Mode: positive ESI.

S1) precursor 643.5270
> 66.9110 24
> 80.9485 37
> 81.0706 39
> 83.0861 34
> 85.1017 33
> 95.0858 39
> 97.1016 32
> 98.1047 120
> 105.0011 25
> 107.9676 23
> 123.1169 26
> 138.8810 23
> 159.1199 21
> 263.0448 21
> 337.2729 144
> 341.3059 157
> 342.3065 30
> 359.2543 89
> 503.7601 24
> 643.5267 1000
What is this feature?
C39H72NaO5+; most likely C39H72O5 as [M+Na]+. No structure assigned. Likely class: Glycerolipids. Confidence 0.95. RT = 536 s.
Annotated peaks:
  643.5267 = C39H72NaO5+ (precursor)
  341.3059 = C21H41O3+
  337.2729 = C19H38NaO3+
  97.1016 = C7H13+
  95.0858 = C7H11+
  85.1017 = C6H13+
  83.0861 = C6H11+
  81.0706 = C6H9+

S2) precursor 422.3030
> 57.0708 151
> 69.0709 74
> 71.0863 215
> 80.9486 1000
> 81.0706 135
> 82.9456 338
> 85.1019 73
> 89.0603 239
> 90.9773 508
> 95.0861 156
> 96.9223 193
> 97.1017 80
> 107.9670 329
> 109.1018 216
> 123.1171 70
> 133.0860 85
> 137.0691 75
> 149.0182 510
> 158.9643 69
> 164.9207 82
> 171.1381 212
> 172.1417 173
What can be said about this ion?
Fragments with one fitting formula: 109.1018 C8H13+, 97.1017 C7H13+, 95.0861 C7H11+, 89.0603 C4H9O2+, 85.1019 C6H13+, 81.0706 C6H9+, 71.0863 C5H11+, 57.0708 C4H9+. Often a marker: 89.0603 (polyethylene glycol unit); isomers are possible. RT = 536 s

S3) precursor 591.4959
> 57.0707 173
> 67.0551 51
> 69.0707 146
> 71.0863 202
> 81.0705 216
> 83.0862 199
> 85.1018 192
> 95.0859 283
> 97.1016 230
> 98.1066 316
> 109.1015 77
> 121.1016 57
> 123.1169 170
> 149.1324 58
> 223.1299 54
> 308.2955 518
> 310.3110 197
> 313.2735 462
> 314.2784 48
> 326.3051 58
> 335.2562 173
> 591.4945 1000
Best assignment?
Ion formula C35H68NaO5+; adduct and structure open. Likely class: Glycerolipids. Confidence 0.99. RT = 537 s.
Annotated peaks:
  591.4945 = C35H68NaO5+ (precursor)
  335.2562 = C19H36NaO3+
  313.2735 = C19H37O3+
  149.1324 = C11H17+
  121.1016 = C9H13+
  109.1015 = C8H13+
  97.1016 = C7H13+
  95.0859 = C7H11+
  85.1018 = C6H13+
  83.0862 = C6H11+
  81.0705 = C6H9+
  71.0863 = C5H11+
  69.0707 = C5H9+
  67.0551 = C5H7+
  57.0707 = C4H9+

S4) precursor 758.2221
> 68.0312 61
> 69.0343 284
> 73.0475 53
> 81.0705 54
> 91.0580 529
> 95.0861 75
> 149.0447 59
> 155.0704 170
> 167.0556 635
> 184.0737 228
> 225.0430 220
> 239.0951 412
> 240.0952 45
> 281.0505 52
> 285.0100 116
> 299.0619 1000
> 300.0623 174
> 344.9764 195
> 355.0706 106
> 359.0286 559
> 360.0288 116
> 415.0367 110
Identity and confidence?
Likely siloxane background ion. Confidence 0.95. RT = 537 s

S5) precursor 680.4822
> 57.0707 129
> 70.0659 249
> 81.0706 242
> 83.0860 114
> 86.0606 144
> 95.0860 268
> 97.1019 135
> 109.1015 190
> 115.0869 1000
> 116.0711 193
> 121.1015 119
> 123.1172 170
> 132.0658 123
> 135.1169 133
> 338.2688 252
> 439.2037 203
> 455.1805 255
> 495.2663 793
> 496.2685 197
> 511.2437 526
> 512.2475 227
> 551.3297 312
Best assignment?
Fragments with one fitting formula: 135.1169 C10H15+, 132.0658 C5H10NO3+, 121.1015 C9H13+, 116.0711 C5H10NO2+, 115.0869 C5H11N2O+, 109.1015 C8H13+, 97.1019 C7H13+, 95.0860 C7H11+, 86.0606 C4H8NO+, 83.0860 C6H11+, 81.0706 C6H9+, 70.0659 C4H8N+, 57.0707 C4H9+. Often a marker: 70.0659 (proline immonium); isomers are possible. RT = 539 s

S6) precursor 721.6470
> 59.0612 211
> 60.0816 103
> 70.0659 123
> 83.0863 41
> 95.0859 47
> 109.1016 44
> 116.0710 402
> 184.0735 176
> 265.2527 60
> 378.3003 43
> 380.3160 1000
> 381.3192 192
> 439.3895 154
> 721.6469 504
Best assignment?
Fragments with one fitting formula: 116.0710 C5H10NO2+, 70.0659 C4H8N+, 60.0816 C3H10N+, 59.0612 C2H7N2+. Candidate ion formulas, none certain: C44H85N2O5+, score 0.14. RT = 540 s

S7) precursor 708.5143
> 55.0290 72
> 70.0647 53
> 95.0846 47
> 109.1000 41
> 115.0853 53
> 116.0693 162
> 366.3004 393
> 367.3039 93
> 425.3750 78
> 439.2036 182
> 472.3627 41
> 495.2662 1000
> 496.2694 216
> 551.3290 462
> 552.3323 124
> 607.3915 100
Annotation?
Fragments with one fitting formula: 70.0647 C4H8N+, 55.0290 C2H3N2+. RT = 541 s

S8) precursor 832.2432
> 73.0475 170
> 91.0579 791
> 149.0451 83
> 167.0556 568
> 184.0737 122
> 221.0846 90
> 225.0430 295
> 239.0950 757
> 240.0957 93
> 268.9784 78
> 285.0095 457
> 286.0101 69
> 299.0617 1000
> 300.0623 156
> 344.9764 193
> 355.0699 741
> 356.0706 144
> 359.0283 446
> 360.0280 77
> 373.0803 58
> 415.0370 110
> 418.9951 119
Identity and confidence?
Likely siloxane background ion. Confidence 0.95. RT = 542 s

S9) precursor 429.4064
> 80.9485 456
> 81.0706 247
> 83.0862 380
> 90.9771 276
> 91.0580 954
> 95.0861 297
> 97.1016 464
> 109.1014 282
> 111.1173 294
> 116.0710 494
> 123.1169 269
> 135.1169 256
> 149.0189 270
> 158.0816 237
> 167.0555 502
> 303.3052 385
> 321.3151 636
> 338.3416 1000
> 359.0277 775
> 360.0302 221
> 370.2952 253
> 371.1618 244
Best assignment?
Fragments with one fitting formula: 158.0816 C7H12NO3+, 135.1169 C10H15+, 116.0710 C5H10NO2+, 111.1173 C8H15+, 109.1014 C8H13+, 97.1016 C7H13+, 95.0861 C7H11+, 83.0862 C6H11+, 81.0706 C6H9+. RT = 543 s

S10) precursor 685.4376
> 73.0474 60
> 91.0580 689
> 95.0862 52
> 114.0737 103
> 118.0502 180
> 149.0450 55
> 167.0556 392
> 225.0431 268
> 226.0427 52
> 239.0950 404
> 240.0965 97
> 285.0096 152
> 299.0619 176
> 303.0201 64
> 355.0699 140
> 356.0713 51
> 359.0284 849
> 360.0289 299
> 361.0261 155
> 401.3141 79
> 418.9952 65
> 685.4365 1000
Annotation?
Likely siloxane background ion. Confidence 0.95. RT = 544 s

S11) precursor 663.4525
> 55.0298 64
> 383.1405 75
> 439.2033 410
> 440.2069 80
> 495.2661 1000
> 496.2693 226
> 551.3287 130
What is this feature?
[M+H]+ of C42H63O4P, probably Tris(2,4-di-tert-butylphenyl)phosphate, CC(C)(C)c1ccc(OP(=O)(Oc2ccc(C(C)(C)C)cc2C(C)(C)C)Oc2ccc(C(C)(C)C)cc2C(C)(C)C)c(C(C)(C)C)c1. Likely class: Organic phosphoric acids and derivatives. Confidence 0.82. RT = 547 s.
Annotated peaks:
  551.3287 = C34H48O4P+
  495.2661 = C30H40O4P+
  439.2033 = C26H32O4P+
  383.1405 = C22H24O4P+
Candidates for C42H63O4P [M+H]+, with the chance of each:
  Tris(2,4-di-tert-butylphenyl)phosphate, CC(C)(C)c1ccc(OP(=O)(Oc2ccc(C(C)(C)C)cc2C(C)(C)C)Oc2ccc(C(C)(C)C)cc2C(C)(C)C)c(C(C)(C)C)c1 82%
  none of these 18%

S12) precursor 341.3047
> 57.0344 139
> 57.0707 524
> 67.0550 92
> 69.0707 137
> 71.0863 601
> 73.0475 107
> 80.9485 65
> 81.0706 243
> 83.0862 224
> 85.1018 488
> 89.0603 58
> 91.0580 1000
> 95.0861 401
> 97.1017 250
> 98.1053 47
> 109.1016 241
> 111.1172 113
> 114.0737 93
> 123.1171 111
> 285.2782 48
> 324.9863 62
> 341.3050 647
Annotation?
Ion formula C21H41O3+; adduct and structure open. Possibly formed in the source. Confidence 1.00. RT = 550 s.
Annotated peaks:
  341.3050 = C21H41O3+ (precursor)
  111.1172 = C8H15+
  109.1016 = C8H13+
  97.1017 = C7H13+
  95.0861 = C7H11+
  85.1018 = C6H13+
  83.0862 = C6H11+
  81.0706 = C6H9+
  71.0863 = C5H11+
  69.0707 = C5H9+
  67.0550 = C5H7+
  57.0707 = C4H9+
  57.0344 = C3H5O+

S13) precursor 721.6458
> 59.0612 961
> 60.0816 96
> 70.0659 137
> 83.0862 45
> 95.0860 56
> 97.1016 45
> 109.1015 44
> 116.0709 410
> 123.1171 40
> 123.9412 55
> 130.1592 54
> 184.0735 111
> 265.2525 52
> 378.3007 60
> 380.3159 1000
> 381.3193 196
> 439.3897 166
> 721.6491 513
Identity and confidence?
Candidate ion formulas, none certain: C44H85N2O5+, score 0.75. Under C44H85N2O5+: peaks explained: 439.3897 C26H51N2O3+, 380.3159 C23H42NO3+, 378.3007 C23H40NO3+, 265.2525 C18H33O+, 130.1592 C8H20N+, 116.0709 C5H10NO2+, 109.1015 C8H13+, 97.1016 C7H13+, 95.0860 C7H11+, 83.0862 C6H11+, 70.0659 C4H8N+, 60.0816 C3H10N+, 59.0612 C2H7N2+. RT = 551 s

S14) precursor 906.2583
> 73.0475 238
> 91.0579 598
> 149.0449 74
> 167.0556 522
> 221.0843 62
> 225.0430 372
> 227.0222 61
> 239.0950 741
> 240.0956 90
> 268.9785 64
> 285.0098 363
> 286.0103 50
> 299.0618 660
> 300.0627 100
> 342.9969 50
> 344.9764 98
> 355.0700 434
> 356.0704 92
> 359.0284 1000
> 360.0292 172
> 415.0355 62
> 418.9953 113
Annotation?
Likely siloxane background ion. Confidence 0.95. RT = 554 s

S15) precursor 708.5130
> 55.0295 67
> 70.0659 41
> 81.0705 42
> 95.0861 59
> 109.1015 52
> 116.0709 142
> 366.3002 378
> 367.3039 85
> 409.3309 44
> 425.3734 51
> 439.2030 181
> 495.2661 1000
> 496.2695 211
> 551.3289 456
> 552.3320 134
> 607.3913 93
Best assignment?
Fragments with one fitting formula: 116.0709 C5H10NO2+, 109.1015 C8H13+, 95.0861 C7H11+, 55.0295 C2H3N2+. RT = 555 s

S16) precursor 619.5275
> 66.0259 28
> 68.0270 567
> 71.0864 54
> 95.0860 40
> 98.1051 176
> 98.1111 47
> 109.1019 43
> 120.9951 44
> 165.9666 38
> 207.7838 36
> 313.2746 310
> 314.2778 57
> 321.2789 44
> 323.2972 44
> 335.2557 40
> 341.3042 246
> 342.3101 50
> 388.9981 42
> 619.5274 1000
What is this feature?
Ion formula C37H72NaO5+; adduct and structure open. RT = 555 s

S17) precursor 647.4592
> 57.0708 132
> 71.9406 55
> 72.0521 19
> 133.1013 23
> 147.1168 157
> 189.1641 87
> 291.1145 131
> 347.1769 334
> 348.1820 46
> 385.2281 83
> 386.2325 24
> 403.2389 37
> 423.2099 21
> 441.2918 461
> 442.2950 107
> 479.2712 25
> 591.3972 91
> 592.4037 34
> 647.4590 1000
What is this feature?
[M+H]+ of C42H63O3P; best candidate, uncertain: Irgafos 168, CC(C)(C)c1ccc(OP(Oc2ccc(C(C)(C)C)cc2C(C)(C)C)Oc2ccc(C(C)(C)C)cc2C(C)(C)C)c(C(C)(C)C)c1. Confidence 0.60. RT = 557 s.
Annotated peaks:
  647.4590 = C42H64O3P+ (precursor)
  591.3972 = C38H56O3P+ (C4H8 lost)
  479.2712 = C30H40O3P+
  423.2099 = C26H32O3P+
  347.1769 = C20H28O3P+
  291.1145 = C16H20O3P+
  189.1641 = C14H21+
  147.1168 = C11H15+
  133.1013 = C10H13+
  57.0708 = C4H9+
Candidates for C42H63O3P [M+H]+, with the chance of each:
  Irgafos 168, CC(C)(C)c1ccc(OP(Oc2ccc(C(C)(C)C)cc2C(C)(C)C)Oc2ccc(C(C)(C)C)cc2C(C)(C)C)c(C(C)(C)C)c1 60%
  tris(3,5-ditert-butylphenyl) phosphite, CC(C)(C)c1cc(OP(Oc2cc(C(C)(C)C)cc(C(C)(C)C)c2)Oc2cc(C(C)(C)C)cc(C(C)(C)C)c2)cc(C(C)(C)C)c1 7%
  none of these 33%

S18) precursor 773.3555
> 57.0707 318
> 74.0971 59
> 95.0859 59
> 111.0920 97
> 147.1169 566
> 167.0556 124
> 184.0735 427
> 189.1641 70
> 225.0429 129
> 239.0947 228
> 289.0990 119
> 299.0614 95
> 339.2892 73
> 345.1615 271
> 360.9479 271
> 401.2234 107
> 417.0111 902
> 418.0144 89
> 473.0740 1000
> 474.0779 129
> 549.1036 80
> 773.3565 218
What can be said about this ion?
Fragments with one fitting formula: 147.1169 C11H15+, 111.0920 C6H11N2+, 95.0859 C7H11+, 74.0971 C4H12N+, 57.0707 C4H9+. RT = 559 s

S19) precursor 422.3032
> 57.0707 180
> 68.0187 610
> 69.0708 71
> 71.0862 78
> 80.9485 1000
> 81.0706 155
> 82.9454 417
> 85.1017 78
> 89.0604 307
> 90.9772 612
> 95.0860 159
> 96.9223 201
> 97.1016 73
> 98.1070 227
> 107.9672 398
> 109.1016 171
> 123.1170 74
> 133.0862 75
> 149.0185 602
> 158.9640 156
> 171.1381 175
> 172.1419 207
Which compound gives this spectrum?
Tentative composition C23H45KNO3+. This ion alone may not settle the call. Much of the strong signal is not assigned to this ion. RT = 559 s

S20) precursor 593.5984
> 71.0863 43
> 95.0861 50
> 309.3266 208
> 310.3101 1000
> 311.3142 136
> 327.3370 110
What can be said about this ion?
Likely CCCCCCCCCCCCCCCCCC(=O)NCCNC(=O)CCCCCCCCCCCCCCCCC or a close isomer (C38H76N2O2, [M+H]+). Likely class: Fatty Acyls. Confidence 0.74. RT = 560 s.
Annotated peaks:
  327.3370 = C20H43N2O+
  310.3101 = C20H40NO+
  309.3266 = C20H41N2+
  95.0861 = C7H11+
  71.0863 = C5H11+
Candidates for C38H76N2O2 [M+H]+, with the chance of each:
  CCCCCCCCCCCCCCCCCC(=O)NCCNC(=O)CCCCCCCCCCCCCCCCC 74%
  none of these 26%

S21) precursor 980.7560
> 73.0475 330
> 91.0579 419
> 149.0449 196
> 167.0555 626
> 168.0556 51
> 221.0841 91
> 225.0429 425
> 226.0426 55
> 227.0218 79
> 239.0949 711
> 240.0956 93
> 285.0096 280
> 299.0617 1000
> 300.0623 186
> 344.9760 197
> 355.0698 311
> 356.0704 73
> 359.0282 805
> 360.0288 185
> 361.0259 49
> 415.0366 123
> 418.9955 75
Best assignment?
Likely siloxane background ion. Confidence 0.95. RT = 560 s

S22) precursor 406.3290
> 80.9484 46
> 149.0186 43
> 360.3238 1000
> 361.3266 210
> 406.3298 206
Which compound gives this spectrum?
C23H45NNaO3+; most likely C23H45NO3 as [M+Na]+. No structure assigned. This ion alone may not settle the call. Confidence 0.85. RT = 561 s.
Annotated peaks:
  406.3298 = C23H45NNaO3+ (precursor)
  360.3238 = C22H43NNaO+ (CH2O2 lost)

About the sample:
Sample origin: Mus musculus
MS platform: Q Exactive Plus
Strain: Neuro-2a
Treatment: imidacloprid
Material: cells
Title: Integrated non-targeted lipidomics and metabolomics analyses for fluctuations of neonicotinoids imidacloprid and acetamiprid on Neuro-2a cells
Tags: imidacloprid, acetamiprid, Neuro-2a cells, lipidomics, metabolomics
